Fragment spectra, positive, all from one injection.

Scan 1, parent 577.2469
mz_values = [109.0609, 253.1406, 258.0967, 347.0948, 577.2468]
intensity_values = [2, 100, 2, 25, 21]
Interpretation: Precursor loses C12H20O10 to 253.1406. Tentative composition C24H42NaO14+. This scan alone may not settle the call. tR 312 s.

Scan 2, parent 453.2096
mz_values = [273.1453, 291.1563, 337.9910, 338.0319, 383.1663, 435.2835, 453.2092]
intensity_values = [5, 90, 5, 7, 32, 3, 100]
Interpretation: Precursor loses C6H10O5 to 291.1563. Fragments: 383.1663 C17H28NaO8+, 291.1563 C15H24NaO4+, 273.1453 C15H22NaO3+. Tentative composition C21H34NaO9+. tR 314 s.

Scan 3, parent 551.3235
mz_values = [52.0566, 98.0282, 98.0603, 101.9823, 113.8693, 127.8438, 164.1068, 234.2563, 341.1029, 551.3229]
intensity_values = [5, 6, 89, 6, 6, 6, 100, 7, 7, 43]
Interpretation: Fragments with one fitting formula: 164.1068 C10H14NO+, 98.0603 C5H8NO+. tR 315 s.

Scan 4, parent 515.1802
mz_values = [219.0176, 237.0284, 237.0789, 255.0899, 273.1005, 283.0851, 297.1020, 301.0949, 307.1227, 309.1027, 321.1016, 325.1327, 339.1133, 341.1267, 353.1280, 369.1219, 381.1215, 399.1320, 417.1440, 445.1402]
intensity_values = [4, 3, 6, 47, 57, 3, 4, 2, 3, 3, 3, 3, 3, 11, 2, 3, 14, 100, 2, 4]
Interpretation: Candidate ion formulas, none certain: C29H27N2O7+ (94% of fragment height). tR 317 s.

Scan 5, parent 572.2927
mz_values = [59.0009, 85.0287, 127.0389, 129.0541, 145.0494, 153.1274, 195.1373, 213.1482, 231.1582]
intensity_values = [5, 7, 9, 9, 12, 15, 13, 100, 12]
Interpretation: Tentative composition C24H46NO14+. This scan alone may not settle the call. tR 313 s.

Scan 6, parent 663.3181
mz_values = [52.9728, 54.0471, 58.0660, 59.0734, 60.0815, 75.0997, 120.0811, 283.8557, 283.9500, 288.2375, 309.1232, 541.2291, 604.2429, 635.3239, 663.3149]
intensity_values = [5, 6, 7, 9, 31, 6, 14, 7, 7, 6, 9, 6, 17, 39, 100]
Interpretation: Precursor loses CO to 635.3239. Fragments with one fitting formula: 120.0811 C8H10N+. tR 311 s.

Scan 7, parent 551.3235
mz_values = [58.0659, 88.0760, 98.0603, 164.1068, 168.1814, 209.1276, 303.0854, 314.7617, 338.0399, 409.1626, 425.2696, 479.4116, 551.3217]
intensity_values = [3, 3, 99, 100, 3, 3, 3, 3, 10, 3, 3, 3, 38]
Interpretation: Tentative composition C31H43N4O5+. Likely class: Carboxylic acids and derivatives. tR 314 s.

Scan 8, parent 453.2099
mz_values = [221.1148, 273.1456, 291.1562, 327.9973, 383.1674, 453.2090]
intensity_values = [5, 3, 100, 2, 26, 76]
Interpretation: Precursor loses C6H10O5 to 291.1562. Fragments: 383.1674 C17H28NaO8+, 291.1562 C15H24NaO4+. Tentative composition C21H34NaO9+. tR 315 s.

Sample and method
Organism or sample type: Aglaonema commutatum
Instrument: Orbitrap Fusion
This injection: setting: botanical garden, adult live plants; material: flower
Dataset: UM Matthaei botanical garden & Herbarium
